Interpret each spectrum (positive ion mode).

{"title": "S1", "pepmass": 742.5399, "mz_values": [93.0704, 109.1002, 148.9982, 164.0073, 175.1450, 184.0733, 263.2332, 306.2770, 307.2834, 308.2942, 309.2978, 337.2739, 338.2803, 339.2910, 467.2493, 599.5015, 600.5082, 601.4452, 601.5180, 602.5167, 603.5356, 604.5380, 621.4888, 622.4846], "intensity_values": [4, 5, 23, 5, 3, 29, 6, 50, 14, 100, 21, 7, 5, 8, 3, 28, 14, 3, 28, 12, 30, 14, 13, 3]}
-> Best ion formula, uncertain: C41H77NO8P+. Likely class: Glycerophospholipids. Estimated probability 0.76. Observed at 9.5 min.
Annotated peaks: 109.1002 C8H13+; 184.0733 C5H15NO4P+; 308.2942 C20H38NO+; 337.2739 C21H37O3+; 338.2803 C17H41NO3P+; 599.5015 C39H67O4+; 600.5082 C35H71NO4P+; 601.5180 C39H69O4+; 603.5356 C39H71O4+; 621.4888 C37H68NO4P+•

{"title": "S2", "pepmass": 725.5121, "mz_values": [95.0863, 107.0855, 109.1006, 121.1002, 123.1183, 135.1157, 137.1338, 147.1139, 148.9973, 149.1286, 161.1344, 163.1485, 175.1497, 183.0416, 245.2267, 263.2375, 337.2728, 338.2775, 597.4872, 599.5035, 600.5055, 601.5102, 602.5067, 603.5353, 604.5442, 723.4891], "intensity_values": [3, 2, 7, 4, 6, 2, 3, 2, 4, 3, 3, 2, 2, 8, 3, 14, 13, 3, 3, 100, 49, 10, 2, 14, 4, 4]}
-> Likely formula C41H73O8P ([M+H]+, ion C41H74O8P+). Estimated probability 0.97. Observed at 9.9 min.
Possible structures for C41H73O8P [M+H]+ (probability): CCCCCC=CCC=CCCCCCCCC(=O)OCC(COP(=O)(O)OCC)OC(=O)CCCCCCCC=CCC=CCCCCC (0.30); CCC=CCC=CCC=CCCCCCCCCCC(=O)OC(COC(=O)CCCCCCCC=CCCCCCC)COP(=O)(O)OCC (0.09); none of these (0.61)
Annotated peaks: 109.1006 C8H13+; 121.1002 C9H13+; 183.0416 C5H12O5P+; 263.2375 C18H31O+; 337.2728 C21H37O3+; 599.5035 C39H67O4+; 603.5353 C39H71O4+

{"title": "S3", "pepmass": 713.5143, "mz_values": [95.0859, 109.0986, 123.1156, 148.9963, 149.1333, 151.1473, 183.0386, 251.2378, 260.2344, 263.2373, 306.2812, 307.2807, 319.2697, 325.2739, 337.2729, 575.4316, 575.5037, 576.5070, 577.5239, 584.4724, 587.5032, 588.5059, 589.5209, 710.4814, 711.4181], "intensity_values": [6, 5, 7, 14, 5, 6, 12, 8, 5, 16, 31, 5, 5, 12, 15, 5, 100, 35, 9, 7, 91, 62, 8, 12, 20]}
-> Likely formula C40H73O8P ([M+H]+, ion C40H74O8P+). A better scan would help confirm this. Estimated probability 0.75. Observed at 9.6 min.
Possible structures for C40H73O8P [M+H]+ (probability): CCC=CCC=CCC=CCCCCCCCC(=O)OC(COC(=O)CCCCCCCCCCCCCCCC)COP(=O)(O)OCC (0.30); none of these (0.70)
Annotated peaks: 95.0859 C7H11+; 149.1333 C11H17+; 151.1473 C11H19+; 251.2378 C17H31O+; 263.2373 C18H31O+; 325.2739 C20H37O3+; 337.2729 C21H37O3+; 575.5037 C37H67O4+; 587.5032 C38H67O4+; 589.5209 C38H69O4+

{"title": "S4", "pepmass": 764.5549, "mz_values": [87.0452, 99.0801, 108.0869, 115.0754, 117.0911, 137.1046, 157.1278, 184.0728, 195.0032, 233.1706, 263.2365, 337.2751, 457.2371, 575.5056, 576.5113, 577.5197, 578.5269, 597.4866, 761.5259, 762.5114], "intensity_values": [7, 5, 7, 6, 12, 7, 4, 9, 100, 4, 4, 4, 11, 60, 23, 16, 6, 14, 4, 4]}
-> Low-mass fragments fit 117.0911 C6H13O2+, 115.0754 C6H11O2+. No formula scored well. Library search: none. Observed at 10.1 min.

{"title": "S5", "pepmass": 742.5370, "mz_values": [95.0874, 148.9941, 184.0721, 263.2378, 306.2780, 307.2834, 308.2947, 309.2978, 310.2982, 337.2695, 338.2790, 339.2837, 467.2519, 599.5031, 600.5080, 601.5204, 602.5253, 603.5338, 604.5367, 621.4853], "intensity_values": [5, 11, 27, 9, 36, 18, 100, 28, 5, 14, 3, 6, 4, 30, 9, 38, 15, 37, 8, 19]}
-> Best ion formula, uncertain: C41H77NO8P+. Likely class: Glycerophospholipids. A better scan would help confirm this. Estimated probability 0.89. Observed at 9.5 min.
Annotated peaks: 184.0721 C9H12O4+•; 263.2378 C18H31O+; 306.2780 C20H36NO+; 308.2947 C20H38NO+; 599.5031 C39H67O4+; 601.5204 C39H69O4+; 603.5338 C39H71O4+; 621.4853 C34H70O7P+

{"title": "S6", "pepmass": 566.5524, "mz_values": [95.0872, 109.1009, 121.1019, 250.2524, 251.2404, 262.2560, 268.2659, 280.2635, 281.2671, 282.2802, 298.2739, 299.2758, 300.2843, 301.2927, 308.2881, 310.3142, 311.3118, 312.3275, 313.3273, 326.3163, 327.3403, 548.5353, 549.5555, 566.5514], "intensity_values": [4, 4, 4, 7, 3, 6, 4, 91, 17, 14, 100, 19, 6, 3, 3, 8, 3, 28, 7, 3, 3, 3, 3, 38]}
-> Formula candidates: C36H72NO3+, score 0.46. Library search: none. Observed at 9.7 min.

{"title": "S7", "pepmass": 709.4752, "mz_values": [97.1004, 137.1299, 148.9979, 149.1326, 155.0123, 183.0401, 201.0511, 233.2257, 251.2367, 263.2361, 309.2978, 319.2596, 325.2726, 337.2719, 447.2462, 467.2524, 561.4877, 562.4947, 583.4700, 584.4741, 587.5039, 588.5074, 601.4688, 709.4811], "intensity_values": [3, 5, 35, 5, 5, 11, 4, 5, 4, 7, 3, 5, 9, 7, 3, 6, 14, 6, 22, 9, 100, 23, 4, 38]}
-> Best ion formula, uncertain: C38H71NaO8P+. Another ion of the same compound would help confirm this. Observed at 9.9 min.

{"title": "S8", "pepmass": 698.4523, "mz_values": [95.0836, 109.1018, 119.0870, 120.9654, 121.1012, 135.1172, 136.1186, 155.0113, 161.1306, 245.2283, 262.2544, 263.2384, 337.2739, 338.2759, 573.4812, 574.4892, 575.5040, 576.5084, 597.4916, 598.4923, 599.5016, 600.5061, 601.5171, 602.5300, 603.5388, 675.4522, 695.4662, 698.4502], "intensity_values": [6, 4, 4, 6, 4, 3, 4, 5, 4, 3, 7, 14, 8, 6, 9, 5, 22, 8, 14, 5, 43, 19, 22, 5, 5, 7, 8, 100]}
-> Low-mass fragments fit 135.1172 C10H15+, 121.1012 C9H13+, 109.1018 C8H13+. No formula scored well. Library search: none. Observed at 10.0 min.

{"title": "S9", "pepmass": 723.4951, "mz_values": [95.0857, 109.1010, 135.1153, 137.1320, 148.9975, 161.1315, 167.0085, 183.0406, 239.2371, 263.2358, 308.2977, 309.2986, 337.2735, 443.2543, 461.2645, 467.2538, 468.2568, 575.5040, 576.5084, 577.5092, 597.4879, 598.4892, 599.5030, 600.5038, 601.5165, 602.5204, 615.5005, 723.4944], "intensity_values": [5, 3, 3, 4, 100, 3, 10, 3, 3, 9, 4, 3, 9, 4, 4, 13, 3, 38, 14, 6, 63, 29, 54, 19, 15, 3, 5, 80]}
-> Best ion formula, uncertain: C39H73NaO8P+. Another ion of the same compound would help confirm this. Estimated probability 0.73. Observed at 10.3 min.
Annotated peaks: 95.0857 C7H11+; 148.9975 C2H7NaO4P+; 167.0085 C2H9NaO5P+; 263.2358 C18H31O+; 337.2735 C21H37O3+; 467.2538 C23H41NaO6P+; 575.5040 C37H67O4+; 599.5030 C37H68NaO4+; 601.5165 C37H70NaO4+; 615.5005 C39H67O5+; 723.4944 precursor

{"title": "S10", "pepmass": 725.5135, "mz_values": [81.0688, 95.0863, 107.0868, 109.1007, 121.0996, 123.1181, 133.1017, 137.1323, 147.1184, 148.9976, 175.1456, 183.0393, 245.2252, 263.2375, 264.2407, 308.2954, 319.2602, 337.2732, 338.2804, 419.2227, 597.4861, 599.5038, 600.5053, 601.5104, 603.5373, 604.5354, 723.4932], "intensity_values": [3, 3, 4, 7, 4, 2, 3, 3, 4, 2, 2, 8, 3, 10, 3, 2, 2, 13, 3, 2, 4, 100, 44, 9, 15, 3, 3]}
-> Likely formula C41H73O8P ([M+H]+, ion C41H74O8P+). Estimated probability 0.97. Observed at 9.9 min.
Possible structures for C41H73O8P [M+H]+ (probability): CCCCCC=CCC=CCCCCCCCC(=O)OCC(COP(=O)(O)OCC)OC(=O)CCCCCCCC=CCC=CCCCCC (0.30); CCC=CCC=CCC=CCCCCCCCCCC(=O)OC(COC(=O)CCCCCCCC=CCCCCCC)COP(=O)(O)OCC (0.09); none of these (0.61)
Annotated peaks: 109.1007 C8H13+; 263.2375 C18H31O+; 337.2732 C21H37O3+; 599.5038 C39H67O4+

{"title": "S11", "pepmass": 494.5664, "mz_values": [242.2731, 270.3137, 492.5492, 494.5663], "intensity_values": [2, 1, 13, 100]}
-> Ion formula C34H72N+; adduct and structure open. Observed at 9.3 min.

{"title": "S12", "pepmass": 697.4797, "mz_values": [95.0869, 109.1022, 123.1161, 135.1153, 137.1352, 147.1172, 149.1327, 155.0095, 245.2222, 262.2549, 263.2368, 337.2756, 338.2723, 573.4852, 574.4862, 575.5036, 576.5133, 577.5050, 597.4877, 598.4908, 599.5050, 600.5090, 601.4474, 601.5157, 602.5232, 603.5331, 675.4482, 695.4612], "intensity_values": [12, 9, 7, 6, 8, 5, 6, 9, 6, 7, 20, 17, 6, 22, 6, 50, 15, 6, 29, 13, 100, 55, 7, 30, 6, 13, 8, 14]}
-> Tentatively the lipid PA 36:4 (C39H69O8P, [M+H]+). Estimated probability 0.59. Observed at 10.0 min.
Annotated peaks: 123.1161 C9H15+; 147.1172 C11H15+; 149.1327 C11H17+; 155.0095 C3H8O5P+; 263.2368 C18H31O+; 573.4852 C37H65O4+; 575.5036 C37H67O4+; 576.5133 C37H68O4+•; 597.4877 C39H65O4+ loss of H5O4P; 599.5050 C39H67O4+ loss of H3PO4; 600.5090 C39H68O4+•

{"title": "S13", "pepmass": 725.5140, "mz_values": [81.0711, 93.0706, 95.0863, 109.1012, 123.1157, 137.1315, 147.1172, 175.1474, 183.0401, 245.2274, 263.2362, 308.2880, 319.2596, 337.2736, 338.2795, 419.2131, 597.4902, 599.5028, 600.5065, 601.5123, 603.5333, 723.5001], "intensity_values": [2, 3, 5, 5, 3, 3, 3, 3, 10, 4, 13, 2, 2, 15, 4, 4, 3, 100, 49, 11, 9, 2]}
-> Likely formula C41H73O8P ([M+H]+, ion C41H74O8P+). Estimated probability 0.97. Observed at 9.4 min.
Possible structures for C41H73O8P [M+H]+ (probability): CCCCCC=CCC=CCCCCCCCC(=O)OCC(COP(=O)(O)OCC)OC(=O)CCCCCCCC=CCC=CCCCCC (0.30); CCC=CCC=CCC=CCCCCCCCCCC(=O)OC(COC(=O)CCCCCCCC=CCCCCCC)COP(=O)(O)OCC (0.09); none of these (0.61)
Annotated peaks: 95.0863 C7H11+; 109.1012 C8H13+; 263.2362 C18H31O+; 337.2736 C21H37O3+; 599.5028 C39H67O4+; 603.5333 C39H71O4+

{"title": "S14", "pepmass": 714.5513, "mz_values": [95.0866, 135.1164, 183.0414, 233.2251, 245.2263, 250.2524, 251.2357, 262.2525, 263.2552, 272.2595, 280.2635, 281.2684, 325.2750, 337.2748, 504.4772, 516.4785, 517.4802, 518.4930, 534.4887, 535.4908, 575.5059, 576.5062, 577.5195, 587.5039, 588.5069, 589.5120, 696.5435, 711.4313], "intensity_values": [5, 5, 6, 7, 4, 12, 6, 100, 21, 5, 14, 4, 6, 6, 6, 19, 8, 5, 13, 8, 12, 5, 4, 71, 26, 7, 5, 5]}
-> Likely formula C40H75NO9 ([M+H]+, ion C40H76NO9+). Likely class: Sphingolipids. Estimated probability 0.92. Observed at 10.0 min.
Annotated peaks: 135.1164 C10H15+; 245.2263 C18H29+; 250.2524 C17H32N+; 251.2357 C17H31O+; 262.2525 C18H32N+; 272.2595 C16H34NO2+; 280.2635 C18H34NO+; 337.2748 C21H37O3+; 504.4772 C33H62NO2+; 516.4785 C34H62NO2+; 518.4930 C34H64NO2+; 534.4887 C34H64NO3+; 587.5039 C38H67O4+; 696.5435 C40H74NO8+ loss of H2O

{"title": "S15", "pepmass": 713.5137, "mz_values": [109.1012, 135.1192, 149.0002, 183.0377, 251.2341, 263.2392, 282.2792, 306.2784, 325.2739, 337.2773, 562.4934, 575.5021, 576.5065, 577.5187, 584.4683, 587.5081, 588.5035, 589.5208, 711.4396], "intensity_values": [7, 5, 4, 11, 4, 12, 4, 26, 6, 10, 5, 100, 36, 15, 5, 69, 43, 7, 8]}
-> Best ion formula, uncertain: C40H74O8P+. A better scan would help confirm this. Observed at 9.6 min.

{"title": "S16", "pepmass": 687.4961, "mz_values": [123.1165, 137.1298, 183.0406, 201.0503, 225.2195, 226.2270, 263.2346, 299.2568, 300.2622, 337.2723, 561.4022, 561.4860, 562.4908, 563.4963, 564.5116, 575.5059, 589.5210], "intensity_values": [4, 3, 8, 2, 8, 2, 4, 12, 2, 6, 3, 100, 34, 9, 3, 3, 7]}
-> Tentatively CCCCCC=CCC=CCCCCCCCC(=O)OC(COC(=O)CCCCCCCCCCCCCC)COP(=O)(O)OCC or a related isomer (C38H71O8P, [M+H]+). Likely class: Glycerophospholipids. Estimated probability 0.52. Observed at 9.9 min.
Possible structures for C38H71O8P [M+H]+ (probability): CCCCCC=CCC=CCCCCCCCC(=O)OC(COC(=O)CCCCCCCCCCCCCC)COP(=O)(O)OCC (0.52); CCCC=CCCCCCCCC(=O)OCC(COP(=O)(O)OCC)OC(=O)CCCCCCCCCC=CCCCCCCCC (0.03); none of these (0.45)
Annotated peaks: 123.1165 C9H15+; 183.0406 C5H12O5P+; 299.2568 C18H35O3+; 337.2723 C21H37O3+; 561.4860 C36H65O4+; 589.5210 C38H69O4+ loss of H3PO4

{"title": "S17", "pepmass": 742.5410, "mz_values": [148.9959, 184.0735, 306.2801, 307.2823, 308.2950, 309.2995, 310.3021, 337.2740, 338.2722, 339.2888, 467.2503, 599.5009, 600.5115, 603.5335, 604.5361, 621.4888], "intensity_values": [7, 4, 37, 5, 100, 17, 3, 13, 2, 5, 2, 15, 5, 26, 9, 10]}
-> Best ion formula, uncertain: C41H77NO8P+. Likely class: Glycerophospholipids. Estimated probability 0.68. Observed at 9.2 min.
Possible structures for C41H76NO8P [M+H]+ (probability): LNAPE 18:1/N-18:2, CCCCCC=CCC=CCCCCCCCC(=O)NCCOP(=O)(O)OCC(O)COC(=O)CCCCCCCC=CCCCCCCCC (0.30); none of these (0.70)
Annotated peaks: 306.2801 C20H36NO+; 308.2950 C20H38NO+; 337.2740 C21H37O3+; 339.2888 C21H39O3+; 599.5009 C39H67O4+; 600.5115 C35H71NO4P+; 603.5335 C39H71O4+; 621.4888 C37H68NO4P+•

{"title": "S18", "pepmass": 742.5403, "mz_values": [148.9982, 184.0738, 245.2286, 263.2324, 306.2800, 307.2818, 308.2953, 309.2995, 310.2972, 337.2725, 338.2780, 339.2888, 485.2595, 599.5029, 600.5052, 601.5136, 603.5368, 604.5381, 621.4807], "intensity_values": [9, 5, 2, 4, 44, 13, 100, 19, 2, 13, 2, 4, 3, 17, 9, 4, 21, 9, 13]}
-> Best ion formula, uncertain: C41H77NO8P+. Likely class: Glycerophospholipids. Estimated probability 0.68. Observed at 9.2 min.
Possible structures for C41H76NO8P [M+H]+ (probability): LNAPE 18:1/N-18:2, CCCCCC=CCC=CCCCCCCCC(=O)NCCOP(=O)(O)OCC(O)COC(=O)CCCCCCCC=CCCCCCCCC (0.30); none of these (0.70)
Annotated peaks: 184.0738 C5H15NO4P+; 306.2800 C20H36NO+; 308.2953 C20H38NO+; 337.2725 C21H37O3+; 339.2888 C21H39O3+; 599.5029 C39H67O4+; 603.5368 C39H71O4+

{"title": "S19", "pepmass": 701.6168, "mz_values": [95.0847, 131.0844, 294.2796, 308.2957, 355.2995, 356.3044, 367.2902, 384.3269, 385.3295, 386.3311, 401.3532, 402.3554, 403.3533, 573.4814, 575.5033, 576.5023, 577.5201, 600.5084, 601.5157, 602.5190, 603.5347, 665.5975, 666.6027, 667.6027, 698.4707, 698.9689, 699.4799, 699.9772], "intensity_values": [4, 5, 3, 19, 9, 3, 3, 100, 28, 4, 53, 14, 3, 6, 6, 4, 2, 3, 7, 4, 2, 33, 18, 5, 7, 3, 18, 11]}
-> Best ion formula, uncertain: C44H81N2O4+. Likely class: Fatty Acyls. Estimated probability 0.67. Observed at 9.6 min.
Possible structures for C44H80N2O4 [M+H]+ (probability): CCCCCCC(O)CCCCCCCCCCC(=O)NCc1cccc(CNC(=O)CCCCCCCCCCC(O)CCCCCC)c1 (0.28); CCCCCCC(O)CCCCCCCCCCC(=O)NCc1ccc(CNC(=O)CCCCCCCCCCC(O)CCCCCC)cc1 (0.17); CCCCCCCC(O)CCCCCCCCCC(=O)NCc1cccc(CNC(=O)CCCCCCCCCC(O)CCCCCCC)c1 (0.03); none of these (0.52)
Annotated peaks: 131.0844 C10H11+; 308.2957 C20H38NO+; 355.2995 C25H39O+; 384.3269 C26H42NO+; 401.3532 C26H45N2O+; 575.5033 C37H67O4+; 601.5157 C39H69O4+; 665.5975 C44H77N2O2+ loss of 2 H2O; 666.6027 C44H78N2O2+•

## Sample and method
Source given for the study: food metagenome
Mass spectrometer: maXis
Method: dilution 5x
Material: cherry, farmer's market
Title: GFOP - subsets - Qemistree
Repository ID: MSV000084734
